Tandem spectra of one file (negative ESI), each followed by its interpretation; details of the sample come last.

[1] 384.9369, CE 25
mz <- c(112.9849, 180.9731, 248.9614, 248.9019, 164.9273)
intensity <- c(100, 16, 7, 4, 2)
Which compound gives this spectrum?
Likely salt cluster ion: C6O6F9Na2-. Estimated probability 0.96. tR 15.5 min.

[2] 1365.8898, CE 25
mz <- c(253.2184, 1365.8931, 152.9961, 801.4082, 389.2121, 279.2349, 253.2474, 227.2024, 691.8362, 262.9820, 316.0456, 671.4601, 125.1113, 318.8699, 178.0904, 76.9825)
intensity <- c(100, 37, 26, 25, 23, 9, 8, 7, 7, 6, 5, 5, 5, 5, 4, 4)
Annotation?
A weak lead: CL 64:4, C73H134O17P2, [M+Na-2H]-. Another ion of the same compound would help confirm this. Estimated probability 0.56. tR 15.5 min.
Assigned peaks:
- 1365.8931 = C73H132NaO17P2- precursor
- 253.2184 = C16H29O2-
- 227.2024 = C14H27O2-

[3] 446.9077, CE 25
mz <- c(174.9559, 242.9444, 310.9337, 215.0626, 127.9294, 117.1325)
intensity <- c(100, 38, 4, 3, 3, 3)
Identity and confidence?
Likely inorganic or metal-containing ion. Estimated probability 0.80. tR 15.5 min.

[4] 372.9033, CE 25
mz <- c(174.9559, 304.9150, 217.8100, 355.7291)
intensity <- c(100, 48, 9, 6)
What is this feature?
Likely inorganic or metal-containing ion. This scan alone may not settle the call. Estimated probability 0.78. tR 15.5 min.

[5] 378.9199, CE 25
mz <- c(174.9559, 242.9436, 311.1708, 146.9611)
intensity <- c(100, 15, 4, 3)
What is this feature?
Likely inorganic or metal-containing ion. Estimated probability 0.80. tR 15.5 min.

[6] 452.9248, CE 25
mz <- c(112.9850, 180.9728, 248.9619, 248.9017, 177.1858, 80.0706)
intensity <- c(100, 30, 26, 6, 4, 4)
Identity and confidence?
Likely inorganic or metal-containing ion. Estimated probability 0.80. tR 15.5 min.

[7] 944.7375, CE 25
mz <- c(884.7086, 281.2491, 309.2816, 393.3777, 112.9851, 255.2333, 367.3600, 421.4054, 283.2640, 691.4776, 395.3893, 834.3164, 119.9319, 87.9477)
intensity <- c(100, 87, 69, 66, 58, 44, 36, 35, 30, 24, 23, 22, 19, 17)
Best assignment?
The ion is C53H103NO10P-. This scan alone may not settle the call. tR 15.5 min.

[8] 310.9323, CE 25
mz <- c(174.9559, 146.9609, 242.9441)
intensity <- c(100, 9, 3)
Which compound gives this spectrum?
Likely inorganic or metal-containing ion. Estimated probability 0.80. tR 15.6 min.

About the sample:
Species: Homo sapiens
Instrument: ABI Sciex 6600 TripleTOF
Sample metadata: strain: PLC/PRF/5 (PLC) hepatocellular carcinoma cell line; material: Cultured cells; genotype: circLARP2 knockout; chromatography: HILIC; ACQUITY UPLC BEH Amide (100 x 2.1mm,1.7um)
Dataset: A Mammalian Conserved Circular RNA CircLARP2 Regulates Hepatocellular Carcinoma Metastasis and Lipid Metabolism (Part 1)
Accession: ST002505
